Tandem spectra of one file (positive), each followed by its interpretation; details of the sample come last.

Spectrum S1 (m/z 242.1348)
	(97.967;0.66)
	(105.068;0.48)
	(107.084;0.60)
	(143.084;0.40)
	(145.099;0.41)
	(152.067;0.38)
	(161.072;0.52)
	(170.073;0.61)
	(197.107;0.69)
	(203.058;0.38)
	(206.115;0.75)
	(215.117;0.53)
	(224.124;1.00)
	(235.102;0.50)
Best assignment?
Losses from the precursor: H2O to 224.124, 2 H2O to 206.115. No confident formula. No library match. Observed at 415 s.

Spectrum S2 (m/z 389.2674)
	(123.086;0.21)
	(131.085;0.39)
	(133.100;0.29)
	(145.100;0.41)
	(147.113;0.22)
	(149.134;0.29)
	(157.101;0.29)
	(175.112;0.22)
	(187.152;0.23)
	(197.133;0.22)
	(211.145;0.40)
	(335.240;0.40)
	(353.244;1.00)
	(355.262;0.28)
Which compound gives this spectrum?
Ion formula C24H37O4+; adduct and structure open. Observed at 429 s.

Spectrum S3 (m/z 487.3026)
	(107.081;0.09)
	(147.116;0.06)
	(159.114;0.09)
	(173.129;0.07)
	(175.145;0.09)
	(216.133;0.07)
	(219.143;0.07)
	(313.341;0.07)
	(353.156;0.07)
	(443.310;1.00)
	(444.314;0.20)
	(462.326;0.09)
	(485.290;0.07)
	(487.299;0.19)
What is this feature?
Losses from the precursor: CO2 to 443.310. No confident formula. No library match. Observed at 437 s.

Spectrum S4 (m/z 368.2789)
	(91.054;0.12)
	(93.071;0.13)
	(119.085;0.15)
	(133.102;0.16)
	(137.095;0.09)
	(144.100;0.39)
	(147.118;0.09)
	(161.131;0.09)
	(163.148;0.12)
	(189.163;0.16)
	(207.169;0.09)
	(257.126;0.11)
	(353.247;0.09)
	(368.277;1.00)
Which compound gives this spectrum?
Ion formula C21H38NO4+; adduct and structure open. Estimated probability 0.95. Observed at 449 s.
Assigned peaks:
91.054 = C7H7+
93.071 = C7H9+
119.085 = C9H11+
133.102 = C10H13+
137.095 = C9H13O+
161.131 = C12H17+
163.148 = C12H19+
189.163 = C14H21+
368.277 = precursor

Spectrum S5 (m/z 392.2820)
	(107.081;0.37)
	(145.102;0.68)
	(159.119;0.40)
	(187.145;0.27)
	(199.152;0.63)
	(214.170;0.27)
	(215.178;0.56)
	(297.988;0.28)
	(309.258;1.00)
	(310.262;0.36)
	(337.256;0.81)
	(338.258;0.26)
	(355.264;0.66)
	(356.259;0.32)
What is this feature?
Losses from the precursor: 2 H2O to 356.259. No confident formula. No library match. Observed at 453 s.

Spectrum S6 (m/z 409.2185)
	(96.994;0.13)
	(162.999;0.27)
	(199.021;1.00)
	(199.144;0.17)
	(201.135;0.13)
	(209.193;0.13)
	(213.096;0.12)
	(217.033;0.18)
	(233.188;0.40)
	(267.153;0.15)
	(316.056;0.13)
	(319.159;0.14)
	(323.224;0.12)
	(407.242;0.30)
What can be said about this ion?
Losses from the precursor: C6H8O6 to 233.188. No confident formula. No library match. Observed at 456 s.

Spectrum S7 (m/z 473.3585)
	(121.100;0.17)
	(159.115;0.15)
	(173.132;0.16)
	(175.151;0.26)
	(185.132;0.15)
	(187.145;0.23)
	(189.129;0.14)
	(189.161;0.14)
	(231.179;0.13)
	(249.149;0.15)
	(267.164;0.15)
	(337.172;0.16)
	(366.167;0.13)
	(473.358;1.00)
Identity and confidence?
Ion formula probably C30H49O4+. This scan alone may not settle the call. Observed at 458 s.

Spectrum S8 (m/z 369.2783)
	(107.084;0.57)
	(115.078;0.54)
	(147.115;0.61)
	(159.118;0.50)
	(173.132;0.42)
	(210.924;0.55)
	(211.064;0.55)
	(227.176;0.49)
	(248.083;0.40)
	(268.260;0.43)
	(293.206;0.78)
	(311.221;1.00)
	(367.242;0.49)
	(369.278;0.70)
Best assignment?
Ion formula probably C25H37O2+. Much of the strong signal is not assigned to this ion. Observed at 470 s.

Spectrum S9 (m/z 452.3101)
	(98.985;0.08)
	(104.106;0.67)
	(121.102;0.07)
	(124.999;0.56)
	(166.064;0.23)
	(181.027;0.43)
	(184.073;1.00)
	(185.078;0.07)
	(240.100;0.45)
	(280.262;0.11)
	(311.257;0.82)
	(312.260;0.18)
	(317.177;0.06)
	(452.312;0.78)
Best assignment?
Tentatively the lipid LPC O-14:1 (C22H46NO6P, [M+H]+). Estimated probability 0.58. Observed at 490 s.
Assigned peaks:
98.985 = H4O4P+
104.106 = C5H14NO+
124.999 = C2H6O4P+
184.073 = C5H15NO4P+
280.262 = C18H34NO+
311.257 = C19H35O3+
452.312 = precursor

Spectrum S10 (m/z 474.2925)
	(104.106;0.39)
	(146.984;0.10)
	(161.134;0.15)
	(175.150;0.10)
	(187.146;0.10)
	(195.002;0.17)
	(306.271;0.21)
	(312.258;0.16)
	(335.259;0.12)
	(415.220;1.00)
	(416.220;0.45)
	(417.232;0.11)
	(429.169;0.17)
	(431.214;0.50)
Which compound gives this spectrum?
Likely the lipid LPC O-14:1 (C22H46NO6P, [M+Na]+). Estimated probability 0.71. Observed at 490 s.
Assigned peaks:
104.106 = C5H14NO+
146.984 = C4H4O4P+
195.002 = C3H9NaO6P+
335.259 = C21H35O3+
415.220 = C19H37NaO6P+ loss of C3H9N

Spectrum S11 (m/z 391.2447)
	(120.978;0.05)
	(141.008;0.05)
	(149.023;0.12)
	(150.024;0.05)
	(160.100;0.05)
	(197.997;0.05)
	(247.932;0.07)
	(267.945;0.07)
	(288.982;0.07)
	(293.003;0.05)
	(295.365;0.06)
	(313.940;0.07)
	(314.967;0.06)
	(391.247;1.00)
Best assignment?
Ion formula probably C21H36NaO5+. This scan alone may not settle the call. Observed at 495 s.

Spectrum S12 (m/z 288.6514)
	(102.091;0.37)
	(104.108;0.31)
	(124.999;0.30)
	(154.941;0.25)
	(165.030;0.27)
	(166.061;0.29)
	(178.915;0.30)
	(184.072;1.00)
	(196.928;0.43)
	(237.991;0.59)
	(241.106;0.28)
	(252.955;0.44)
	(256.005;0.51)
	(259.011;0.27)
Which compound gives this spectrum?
No confident formula. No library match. Observed at 510 s.

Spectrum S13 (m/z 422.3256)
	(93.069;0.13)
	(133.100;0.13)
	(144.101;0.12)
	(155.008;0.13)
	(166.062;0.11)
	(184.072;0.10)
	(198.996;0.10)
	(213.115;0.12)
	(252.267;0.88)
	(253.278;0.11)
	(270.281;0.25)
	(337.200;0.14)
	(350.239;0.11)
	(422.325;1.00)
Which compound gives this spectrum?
Candidate ion formulas, none certain: C25H44NO4+ (score 0.64, explains 69%). If C25H44NO4+: fragments: 270.281 C17H36NO+, 252.267 C17H34N+, 144.101 C7H14NO2+, 133.100 C10H13+, 93.069 C7H9+. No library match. Observed at 511 s.

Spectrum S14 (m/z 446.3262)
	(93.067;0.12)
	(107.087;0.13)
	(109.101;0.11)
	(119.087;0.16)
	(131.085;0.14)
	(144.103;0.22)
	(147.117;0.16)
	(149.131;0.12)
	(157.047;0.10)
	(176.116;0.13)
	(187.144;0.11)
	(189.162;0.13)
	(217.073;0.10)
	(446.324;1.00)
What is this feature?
Ion formula probably C27H44NO4+. Observed at 514 s.

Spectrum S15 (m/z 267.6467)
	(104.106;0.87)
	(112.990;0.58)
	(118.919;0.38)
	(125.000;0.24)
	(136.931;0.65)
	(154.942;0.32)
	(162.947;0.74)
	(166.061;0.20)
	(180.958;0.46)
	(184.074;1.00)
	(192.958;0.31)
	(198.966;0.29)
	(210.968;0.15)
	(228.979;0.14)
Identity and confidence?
Likely inorganic or metal-containing ion. This scan alone may not settle the call. Estimated probability 0.67. Observed at 524 s.

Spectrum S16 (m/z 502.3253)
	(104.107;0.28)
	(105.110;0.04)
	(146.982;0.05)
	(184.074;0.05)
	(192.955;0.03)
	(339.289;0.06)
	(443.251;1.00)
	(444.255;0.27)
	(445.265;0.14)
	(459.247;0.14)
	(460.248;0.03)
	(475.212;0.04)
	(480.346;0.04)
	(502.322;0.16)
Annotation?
C24H50NNaO6P+; most likely C24H50NO6P as [M+Na]+. No structure assigned. Estimated probability 0.94. Observed at 537 s.
Assigned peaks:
104.107 = C5H14NO+
146.982 = C2H5NaO4P+
339.289 = C21H39O3+
443.251 = C21H41NaO6P+ loss of C3H9N
445.265 = C21H43NaO6P+ loss of C3H7N
502.322 = precursor

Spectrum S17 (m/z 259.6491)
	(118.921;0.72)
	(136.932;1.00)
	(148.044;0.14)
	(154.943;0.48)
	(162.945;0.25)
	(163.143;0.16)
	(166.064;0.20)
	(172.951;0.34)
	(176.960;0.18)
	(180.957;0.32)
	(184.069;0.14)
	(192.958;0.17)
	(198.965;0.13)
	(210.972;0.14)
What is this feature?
Likely inorganic or metal-containing ion. This scan alone may not settle the call. Estimated probability 0.76. Observed at 539 s.

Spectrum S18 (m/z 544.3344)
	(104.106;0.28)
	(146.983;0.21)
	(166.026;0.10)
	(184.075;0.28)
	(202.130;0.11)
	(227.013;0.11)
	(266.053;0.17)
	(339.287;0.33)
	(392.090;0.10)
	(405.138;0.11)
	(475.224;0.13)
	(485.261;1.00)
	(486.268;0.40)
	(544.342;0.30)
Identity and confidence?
Tentatively the lipid LPC 18:1 (C26H52NO7P, [M+Na]+). Estimated probability 0.59. Observed at 541 s.
Assigned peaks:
104.106 = C5H14NO+
184.075 = C12H10NO+
485.261 = C23H43NaO7P+ loss of C3H9N
544.342 = precursor

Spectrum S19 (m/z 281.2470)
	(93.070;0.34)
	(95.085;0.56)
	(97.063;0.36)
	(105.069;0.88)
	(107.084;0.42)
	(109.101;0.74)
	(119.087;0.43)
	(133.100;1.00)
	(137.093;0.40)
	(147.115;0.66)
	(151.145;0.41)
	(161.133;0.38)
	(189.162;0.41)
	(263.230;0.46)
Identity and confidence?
C18H33O2+; most likely C18H32O2 as [M+H]+. No structure assigned. Estimated probability 0.78. Observed at 549 s.
Assigned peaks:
93.070 = C7H9+
95.085 = C7H11+
97.063 = C6H9O+
105.069 = C8H9+
107.084 = C8H11+
109.101 = C8H13+
133.100 = C10H13+
147.115 = C11H15+

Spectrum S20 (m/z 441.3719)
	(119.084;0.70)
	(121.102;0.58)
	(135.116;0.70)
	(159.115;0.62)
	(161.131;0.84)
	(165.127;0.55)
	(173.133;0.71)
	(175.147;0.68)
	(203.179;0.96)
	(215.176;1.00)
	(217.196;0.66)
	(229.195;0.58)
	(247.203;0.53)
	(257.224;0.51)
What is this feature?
Ion formula C30H49O2+; adduct and structure open. Estimated probability 1.00. Observed at 565 s.
Assigned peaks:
119.084 = C9H11+
121.102 = C9H13+
135.116 = C10H15+
159.115 = C12H15+
161.131 = C12H17+
165.127 = C11H17O+
173.133 = C13H17+
175.147 = C13H19+
203.179 = C15H23+
217.196 = C16H25+
229.195 = C17H25+
247.203 = C17H27O+
257.224 = C19H29+

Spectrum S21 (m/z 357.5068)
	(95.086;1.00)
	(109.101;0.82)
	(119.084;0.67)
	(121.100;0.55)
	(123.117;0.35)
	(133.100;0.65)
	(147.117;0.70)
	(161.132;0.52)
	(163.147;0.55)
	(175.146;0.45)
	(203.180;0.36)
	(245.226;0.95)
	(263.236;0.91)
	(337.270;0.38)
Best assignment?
By mass alone: 147.117 C11H15+, 123.117 C9H15+, 109.101 C8H13+, 95.086 C7H11+. No confident formula. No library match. Observed at 606 s.

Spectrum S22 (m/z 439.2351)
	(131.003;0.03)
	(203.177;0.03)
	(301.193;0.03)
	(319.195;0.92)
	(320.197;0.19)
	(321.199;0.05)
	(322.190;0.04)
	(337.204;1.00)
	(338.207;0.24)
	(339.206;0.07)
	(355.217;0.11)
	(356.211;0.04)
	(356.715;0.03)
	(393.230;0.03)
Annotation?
Candidate ion formulas, none certain: C21H35N4O4S+ (score 0.10, explains 97%). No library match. Observed at 616 s.

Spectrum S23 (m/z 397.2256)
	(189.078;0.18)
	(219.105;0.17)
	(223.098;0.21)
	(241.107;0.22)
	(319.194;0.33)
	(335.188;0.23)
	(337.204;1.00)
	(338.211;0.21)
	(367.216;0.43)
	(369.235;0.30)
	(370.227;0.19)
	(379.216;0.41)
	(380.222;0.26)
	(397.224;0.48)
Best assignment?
Losses from the precursor: H2O to 379.216, CH2O to 367.216, C2H4O2 to 337.204. No confident formula. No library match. Observed at 631 s.

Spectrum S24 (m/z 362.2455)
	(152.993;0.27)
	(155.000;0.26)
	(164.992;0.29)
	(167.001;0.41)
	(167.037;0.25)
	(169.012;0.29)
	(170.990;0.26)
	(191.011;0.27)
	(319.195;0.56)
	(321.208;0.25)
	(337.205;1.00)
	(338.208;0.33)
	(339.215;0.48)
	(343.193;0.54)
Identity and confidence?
No confident formula. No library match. Observed at 655 s.

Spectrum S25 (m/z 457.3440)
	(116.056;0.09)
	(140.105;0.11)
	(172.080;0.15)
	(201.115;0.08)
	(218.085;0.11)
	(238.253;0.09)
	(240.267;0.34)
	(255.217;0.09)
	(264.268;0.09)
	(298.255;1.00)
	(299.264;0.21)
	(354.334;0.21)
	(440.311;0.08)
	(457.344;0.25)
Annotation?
No confident formula. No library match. Observed at 721 s.

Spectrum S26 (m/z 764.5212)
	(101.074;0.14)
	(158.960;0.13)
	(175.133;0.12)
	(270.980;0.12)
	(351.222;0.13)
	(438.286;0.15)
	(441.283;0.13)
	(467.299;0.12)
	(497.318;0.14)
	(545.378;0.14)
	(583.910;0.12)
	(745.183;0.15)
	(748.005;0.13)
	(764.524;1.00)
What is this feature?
Ion formula probably C43H75NO8P+. This scan alone may not settle the call. Observed at 897 s.

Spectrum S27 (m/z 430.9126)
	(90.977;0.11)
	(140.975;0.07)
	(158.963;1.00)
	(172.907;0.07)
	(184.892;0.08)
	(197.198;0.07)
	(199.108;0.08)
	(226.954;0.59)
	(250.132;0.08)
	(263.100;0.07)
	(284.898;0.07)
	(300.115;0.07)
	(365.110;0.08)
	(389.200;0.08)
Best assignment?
Likely inorganic or metal-containing ion. This scan alone may not settle the call. Estimated probability 0.78. Observed at 975 s.

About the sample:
Organism: Mus musculus
Mass spectrometer: maXis
Preparation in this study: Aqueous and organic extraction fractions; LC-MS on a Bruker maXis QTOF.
Run details: extract: aqueous
Project: Mouse dataset
